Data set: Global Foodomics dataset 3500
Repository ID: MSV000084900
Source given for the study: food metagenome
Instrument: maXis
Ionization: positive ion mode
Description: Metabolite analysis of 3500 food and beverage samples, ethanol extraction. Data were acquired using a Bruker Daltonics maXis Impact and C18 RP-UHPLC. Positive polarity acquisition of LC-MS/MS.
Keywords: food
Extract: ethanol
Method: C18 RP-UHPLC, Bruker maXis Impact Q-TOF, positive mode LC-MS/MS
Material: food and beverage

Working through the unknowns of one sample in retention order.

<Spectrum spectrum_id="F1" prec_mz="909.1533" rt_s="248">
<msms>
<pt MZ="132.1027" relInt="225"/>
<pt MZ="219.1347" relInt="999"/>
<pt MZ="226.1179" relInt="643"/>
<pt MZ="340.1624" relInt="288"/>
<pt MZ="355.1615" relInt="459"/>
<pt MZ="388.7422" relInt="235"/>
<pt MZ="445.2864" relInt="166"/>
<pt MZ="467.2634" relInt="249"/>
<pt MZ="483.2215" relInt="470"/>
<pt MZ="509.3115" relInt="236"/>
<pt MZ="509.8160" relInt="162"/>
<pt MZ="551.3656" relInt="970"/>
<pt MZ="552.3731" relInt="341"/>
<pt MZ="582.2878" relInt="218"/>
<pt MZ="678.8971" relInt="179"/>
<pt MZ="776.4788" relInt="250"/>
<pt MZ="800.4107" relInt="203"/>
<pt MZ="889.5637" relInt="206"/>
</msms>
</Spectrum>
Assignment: No confident formula. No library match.

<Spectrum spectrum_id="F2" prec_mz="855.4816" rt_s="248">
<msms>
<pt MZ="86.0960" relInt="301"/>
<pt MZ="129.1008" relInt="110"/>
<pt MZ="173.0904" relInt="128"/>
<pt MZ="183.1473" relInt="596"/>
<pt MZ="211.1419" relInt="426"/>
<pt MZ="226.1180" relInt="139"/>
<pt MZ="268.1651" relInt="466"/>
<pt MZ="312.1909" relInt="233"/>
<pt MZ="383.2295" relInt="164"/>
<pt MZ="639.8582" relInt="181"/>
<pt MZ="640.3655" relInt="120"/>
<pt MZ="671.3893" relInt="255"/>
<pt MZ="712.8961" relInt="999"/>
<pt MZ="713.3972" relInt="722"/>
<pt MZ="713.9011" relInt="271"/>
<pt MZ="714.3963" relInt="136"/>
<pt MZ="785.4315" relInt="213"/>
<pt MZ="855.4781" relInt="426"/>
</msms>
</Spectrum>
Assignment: Fragments with one fitting formula: 86.0960 C5H12N+. Possible markers: 86.0960 (leucine or isoleucine immonium). No confident formula. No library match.

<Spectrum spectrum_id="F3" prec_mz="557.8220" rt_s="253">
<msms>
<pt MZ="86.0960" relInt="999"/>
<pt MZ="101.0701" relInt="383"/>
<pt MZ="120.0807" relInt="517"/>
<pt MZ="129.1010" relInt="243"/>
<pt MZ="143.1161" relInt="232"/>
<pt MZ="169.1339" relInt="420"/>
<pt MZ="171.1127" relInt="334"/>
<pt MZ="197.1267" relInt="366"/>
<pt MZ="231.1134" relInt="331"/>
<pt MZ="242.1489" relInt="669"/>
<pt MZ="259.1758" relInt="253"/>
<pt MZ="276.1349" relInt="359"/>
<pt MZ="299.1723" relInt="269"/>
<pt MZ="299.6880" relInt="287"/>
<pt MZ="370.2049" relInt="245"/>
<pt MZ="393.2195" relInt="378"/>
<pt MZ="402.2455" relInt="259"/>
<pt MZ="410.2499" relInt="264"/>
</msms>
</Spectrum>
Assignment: Fragments with one fitting formula: 169.1339 C9H17N2O+, 120.0807 C8H10N+, 101.0701 C4H9N2O+, 86.0960 C5H12N+. Possible markers: 120.0807 (phenylalanine immonium), 86.0960 (leucine or isoleucine immonium). No confident formula. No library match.

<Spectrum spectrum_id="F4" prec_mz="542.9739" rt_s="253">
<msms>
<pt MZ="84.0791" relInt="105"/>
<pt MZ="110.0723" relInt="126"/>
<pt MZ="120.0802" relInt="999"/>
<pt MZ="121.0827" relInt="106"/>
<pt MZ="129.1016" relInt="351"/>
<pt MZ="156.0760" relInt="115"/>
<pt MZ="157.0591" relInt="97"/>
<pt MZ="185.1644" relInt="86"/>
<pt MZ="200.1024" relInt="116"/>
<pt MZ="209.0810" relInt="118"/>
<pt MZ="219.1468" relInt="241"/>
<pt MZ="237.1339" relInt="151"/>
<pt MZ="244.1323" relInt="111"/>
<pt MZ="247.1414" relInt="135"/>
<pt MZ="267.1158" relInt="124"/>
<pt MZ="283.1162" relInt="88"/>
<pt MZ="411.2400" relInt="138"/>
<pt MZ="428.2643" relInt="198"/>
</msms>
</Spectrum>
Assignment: Fragments with one fitting formula: 120.0802 C8H10N+. Possible markers: 120.0802 (phenylalanine immonium). No confident formula. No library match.

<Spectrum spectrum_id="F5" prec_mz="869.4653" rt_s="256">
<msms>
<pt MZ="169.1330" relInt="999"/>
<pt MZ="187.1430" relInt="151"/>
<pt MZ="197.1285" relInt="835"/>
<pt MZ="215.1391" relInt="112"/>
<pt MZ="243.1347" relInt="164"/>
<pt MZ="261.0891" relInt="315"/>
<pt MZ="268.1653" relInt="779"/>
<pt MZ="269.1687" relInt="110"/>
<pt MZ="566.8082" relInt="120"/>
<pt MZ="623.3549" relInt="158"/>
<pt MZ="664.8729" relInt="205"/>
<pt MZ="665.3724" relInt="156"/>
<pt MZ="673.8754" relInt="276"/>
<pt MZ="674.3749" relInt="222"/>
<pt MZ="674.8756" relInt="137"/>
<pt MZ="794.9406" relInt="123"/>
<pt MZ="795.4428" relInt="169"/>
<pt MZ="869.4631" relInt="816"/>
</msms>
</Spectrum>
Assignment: No confident formula. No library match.

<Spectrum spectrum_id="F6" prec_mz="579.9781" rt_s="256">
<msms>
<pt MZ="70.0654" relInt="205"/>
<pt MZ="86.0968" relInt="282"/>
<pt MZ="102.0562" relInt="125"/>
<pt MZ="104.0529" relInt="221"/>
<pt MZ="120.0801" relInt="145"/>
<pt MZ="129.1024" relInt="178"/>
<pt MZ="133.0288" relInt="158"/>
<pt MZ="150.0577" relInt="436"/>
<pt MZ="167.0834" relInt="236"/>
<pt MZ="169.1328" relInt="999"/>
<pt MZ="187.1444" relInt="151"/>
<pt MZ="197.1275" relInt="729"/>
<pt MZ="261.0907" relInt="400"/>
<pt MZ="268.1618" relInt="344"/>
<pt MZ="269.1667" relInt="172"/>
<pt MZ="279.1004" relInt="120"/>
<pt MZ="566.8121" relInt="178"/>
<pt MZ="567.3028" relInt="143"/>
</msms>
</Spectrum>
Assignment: Fragments with one fitting formula: 129.1024 C6H13N2O+, 120.0801 C8H10N+, 86.0968 C5H12N+, 70.0654 C4H8N+. Possible markers: 86.0968 (leucine or isoleucine immonium), 70.0654 (proline immonium). No confident formula. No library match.

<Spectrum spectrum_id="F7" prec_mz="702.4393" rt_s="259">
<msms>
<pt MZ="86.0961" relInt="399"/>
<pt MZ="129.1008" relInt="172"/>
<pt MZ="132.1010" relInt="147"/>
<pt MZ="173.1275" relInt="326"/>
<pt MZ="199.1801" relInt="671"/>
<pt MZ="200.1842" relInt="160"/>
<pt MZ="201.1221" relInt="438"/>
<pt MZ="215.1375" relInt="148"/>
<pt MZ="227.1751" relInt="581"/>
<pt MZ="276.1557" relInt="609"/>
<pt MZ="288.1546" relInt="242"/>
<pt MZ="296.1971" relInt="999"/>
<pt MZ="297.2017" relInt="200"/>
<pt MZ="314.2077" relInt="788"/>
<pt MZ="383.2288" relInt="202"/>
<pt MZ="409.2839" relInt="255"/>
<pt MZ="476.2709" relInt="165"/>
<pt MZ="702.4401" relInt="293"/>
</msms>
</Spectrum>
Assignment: Fragments with one fitting formula: 86.0961 C5H12N+. Possible markers: 86.0961 (leucine or isoleucine immonium). No confident formula. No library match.

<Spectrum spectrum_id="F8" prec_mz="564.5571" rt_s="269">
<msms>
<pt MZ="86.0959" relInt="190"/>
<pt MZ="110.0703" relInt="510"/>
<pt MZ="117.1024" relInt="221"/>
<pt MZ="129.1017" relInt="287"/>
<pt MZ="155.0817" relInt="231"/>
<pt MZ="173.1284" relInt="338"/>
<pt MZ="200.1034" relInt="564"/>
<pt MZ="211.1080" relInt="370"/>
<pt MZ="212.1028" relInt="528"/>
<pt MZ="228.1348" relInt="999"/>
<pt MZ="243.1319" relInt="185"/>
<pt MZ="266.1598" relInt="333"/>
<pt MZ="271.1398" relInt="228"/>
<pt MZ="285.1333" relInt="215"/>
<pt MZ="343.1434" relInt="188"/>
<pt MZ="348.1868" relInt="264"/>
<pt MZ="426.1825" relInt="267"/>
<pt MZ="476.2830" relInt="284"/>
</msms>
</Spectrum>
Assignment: Fragments with one fitting formula: 117.1024 C5H13N2O+, 110.0703 C5H8N3+, 86.0959 C5H12N+. Possible markers: 110.0703 (histidine immonium), 86.0959 (leucine or isoleucine immonium). No confident formula. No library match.

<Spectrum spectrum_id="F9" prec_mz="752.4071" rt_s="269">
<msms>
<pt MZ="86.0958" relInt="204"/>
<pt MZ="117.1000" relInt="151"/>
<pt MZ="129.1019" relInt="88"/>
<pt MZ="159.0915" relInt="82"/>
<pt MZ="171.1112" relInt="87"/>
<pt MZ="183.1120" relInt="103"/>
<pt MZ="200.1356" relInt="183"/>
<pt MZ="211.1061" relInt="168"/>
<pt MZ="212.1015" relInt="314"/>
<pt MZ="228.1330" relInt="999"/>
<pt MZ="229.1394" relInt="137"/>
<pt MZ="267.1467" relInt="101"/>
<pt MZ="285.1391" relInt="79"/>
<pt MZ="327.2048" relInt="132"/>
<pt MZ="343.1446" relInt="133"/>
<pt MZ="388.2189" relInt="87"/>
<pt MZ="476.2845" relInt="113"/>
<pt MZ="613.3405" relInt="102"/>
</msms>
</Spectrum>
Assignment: Fragments with one fitting formula: 86.0958 C5H12N+. Possible markers: 86.0958 (leucine or isoleucine immonium). No confident formula. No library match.

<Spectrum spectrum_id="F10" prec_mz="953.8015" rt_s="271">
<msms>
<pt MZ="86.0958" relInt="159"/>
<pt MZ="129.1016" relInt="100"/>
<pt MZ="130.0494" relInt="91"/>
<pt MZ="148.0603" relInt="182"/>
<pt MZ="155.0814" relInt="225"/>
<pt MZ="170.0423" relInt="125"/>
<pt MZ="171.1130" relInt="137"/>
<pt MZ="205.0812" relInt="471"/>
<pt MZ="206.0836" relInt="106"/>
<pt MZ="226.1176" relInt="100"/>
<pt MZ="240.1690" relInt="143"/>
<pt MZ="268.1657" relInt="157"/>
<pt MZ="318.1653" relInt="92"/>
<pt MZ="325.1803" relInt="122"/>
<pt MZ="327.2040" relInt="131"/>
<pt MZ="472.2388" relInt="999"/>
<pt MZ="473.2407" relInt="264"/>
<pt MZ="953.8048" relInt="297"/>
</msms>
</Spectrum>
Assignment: Fragments with one fitting formula: 130.0494 C5H8NO3+, 86.0958 C5H12N+. Possible markers: 86.0958 (leucine or isoleucine immonium). No confident formula. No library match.

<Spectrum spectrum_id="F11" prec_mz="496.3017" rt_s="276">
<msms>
<pt MZ="120.0798" relInt="63" ion="C8H10N+"/>
<pt MZ="124.9968" relInt="71"/>
<pt MZ="184.0731" relInt="999" ion="C5H15NO4P+"/>
<pt MZ="185.0783" relInt="109"/>
<pt MZ="193.0806" relInt="75"/>
<pt MZ="201.1194" relInt="52"/>
<pt MZ="209.0782" relInt="61"/>
<pt MZ="237.1026" relInt="63"/>
<pt MZ="253.1031" relInt="60"/>
<pt MZ="265.1044" relInt="53" ion="C14H17O5+"/>
<pt MZ="267.1173" relInt="145"/>
<pt MZ="309.1630" relInt="48"/>
<pt MZ="478.2878" relInt="49" ion="C23H45NO7P+"/>
</msms>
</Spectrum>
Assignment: Tentative composition C23H47NO8P+. Likely class: Glycerophospholipids. Estimated probability 0.84.

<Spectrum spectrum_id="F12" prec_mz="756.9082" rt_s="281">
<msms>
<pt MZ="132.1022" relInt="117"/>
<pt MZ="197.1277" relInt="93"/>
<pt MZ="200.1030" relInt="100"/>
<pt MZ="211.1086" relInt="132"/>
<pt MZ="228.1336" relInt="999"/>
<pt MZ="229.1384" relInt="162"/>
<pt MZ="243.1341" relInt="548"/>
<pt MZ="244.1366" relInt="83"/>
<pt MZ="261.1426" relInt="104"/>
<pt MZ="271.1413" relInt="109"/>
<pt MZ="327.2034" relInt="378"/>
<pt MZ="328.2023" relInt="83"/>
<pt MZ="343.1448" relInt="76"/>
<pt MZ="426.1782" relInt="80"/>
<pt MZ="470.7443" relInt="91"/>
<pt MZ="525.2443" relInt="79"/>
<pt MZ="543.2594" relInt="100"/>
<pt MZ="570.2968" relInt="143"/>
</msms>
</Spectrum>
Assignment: Fragments with one fitting formula: 132.1022 C6H14NO2+. No confident formula. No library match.

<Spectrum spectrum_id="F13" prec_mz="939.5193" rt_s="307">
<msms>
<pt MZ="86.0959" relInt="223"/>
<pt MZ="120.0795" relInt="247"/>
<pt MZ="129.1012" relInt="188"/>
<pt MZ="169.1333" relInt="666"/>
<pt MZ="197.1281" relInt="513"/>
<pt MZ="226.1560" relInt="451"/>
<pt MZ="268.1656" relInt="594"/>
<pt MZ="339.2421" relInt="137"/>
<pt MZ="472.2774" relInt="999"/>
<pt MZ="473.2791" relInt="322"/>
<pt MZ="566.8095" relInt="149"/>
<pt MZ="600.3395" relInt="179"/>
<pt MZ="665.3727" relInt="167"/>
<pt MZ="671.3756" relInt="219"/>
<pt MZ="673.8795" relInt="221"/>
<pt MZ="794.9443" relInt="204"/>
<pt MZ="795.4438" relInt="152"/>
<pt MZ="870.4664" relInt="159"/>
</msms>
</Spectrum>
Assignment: Fragments with one fitting formula: 169.1333 C9H17N2O+, 86.0959 C5H12N+. Possible markers: 86.0959 (leucine or isoleucine immonium). No confident formula. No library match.

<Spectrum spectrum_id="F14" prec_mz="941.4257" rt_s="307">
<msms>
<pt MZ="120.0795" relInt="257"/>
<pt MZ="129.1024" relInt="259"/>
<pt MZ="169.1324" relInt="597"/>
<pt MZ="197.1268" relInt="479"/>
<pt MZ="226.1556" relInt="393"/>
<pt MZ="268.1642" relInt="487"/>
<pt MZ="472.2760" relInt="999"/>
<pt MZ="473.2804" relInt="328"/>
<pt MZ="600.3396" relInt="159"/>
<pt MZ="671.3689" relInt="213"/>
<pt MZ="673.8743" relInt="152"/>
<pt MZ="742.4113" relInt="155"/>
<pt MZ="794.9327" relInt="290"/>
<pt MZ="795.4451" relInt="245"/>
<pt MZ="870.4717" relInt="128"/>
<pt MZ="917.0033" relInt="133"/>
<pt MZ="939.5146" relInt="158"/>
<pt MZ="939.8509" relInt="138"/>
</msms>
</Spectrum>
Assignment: Fragments with one fitting formula: 129.1024 C6H13N2O+. No confident formula. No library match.

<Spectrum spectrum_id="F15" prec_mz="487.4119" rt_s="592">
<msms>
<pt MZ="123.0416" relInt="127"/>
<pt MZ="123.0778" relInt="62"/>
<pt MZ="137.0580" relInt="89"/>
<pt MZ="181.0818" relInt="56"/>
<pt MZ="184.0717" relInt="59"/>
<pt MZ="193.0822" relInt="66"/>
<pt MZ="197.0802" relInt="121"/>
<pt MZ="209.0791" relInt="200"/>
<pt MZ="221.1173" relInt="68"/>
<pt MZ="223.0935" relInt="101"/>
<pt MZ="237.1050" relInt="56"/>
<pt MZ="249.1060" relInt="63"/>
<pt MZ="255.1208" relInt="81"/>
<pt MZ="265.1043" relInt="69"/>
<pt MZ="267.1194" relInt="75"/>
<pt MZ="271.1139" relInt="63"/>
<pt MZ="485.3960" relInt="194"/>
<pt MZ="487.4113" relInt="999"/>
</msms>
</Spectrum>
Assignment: No confident formula. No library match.

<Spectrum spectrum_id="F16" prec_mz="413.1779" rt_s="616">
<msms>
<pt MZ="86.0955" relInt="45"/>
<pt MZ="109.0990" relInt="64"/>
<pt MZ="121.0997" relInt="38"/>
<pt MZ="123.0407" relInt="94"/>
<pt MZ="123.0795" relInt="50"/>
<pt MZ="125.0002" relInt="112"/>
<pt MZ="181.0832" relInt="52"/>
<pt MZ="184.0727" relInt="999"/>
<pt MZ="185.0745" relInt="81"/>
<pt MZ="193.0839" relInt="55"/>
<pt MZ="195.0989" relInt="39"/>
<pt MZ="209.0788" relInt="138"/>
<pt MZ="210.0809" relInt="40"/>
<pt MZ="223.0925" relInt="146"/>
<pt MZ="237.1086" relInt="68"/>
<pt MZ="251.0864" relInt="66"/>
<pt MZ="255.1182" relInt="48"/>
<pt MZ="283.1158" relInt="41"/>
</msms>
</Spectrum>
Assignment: Candidate ion formulas, none certain: C18H30NaO9+ (84% of fragment height). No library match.

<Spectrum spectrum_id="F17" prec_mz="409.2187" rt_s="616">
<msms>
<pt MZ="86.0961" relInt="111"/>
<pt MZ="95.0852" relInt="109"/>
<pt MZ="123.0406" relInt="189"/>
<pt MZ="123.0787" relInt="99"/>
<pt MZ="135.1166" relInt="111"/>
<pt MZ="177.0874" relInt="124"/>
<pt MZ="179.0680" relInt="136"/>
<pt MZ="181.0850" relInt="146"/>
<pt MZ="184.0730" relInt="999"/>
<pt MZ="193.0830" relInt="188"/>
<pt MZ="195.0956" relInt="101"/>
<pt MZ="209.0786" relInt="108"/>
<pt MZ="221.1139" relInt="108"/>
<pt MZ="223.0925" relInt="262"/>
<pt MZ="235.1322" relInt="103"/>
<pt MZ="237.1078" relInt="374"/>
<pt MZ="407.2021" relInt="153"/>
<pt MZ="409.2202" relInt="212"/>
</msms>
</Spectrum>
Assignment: Fragments with one fitting formula: 135.1166 C10H15+, 95.0852 C7H11+, 86.0961 C5H12N+. No confident formula. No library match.

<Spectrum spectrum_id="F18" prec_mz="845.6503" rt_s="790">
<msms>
<pt MZ="86.0963" relInt="62" ion="C5H12N+"/>
<pt MZ="146.9806" relInt="166"/>
<pt MZ="226.9514" relInt="103"/>
<pt MZ="362.9248" relInt="29"/>
<pt MZ="430.9142" relInt="29"/>
<pt MZ="597.4843" relInt="60"/>
<pt MZ="640.5986" relInt="26"/>
<pt MZ="659.5910" relInt="30"/>
<pt MZ="662.5840" relInt="999"/>
<pt MZ="663.5889" relInt="475"/>
<pt MZ="664.5915" relInt="121"/>
<pt MZ="721.4749" relInt="105"/>
<pt MZ="780.5527" relInt="167"/>
<pt MZ="781.5499" relInt="67"/>
<pt MZ="786.5779" relInt="696" ion="C45H82NNaO6P+"/>
<pt MZ="787.5830" relInt="380" ion="C45H83NNaO6P+•"/>
<pt MZ="788.5844" relInt="94"/>
<pt MZ="845.6517" relInt="665" ion="precursor"/>
</msms>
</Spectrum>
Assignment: Likely the lipid SM 43:4;O2 (C48H91N2O6P, [M+Na]+). Estimated probability 0.79.
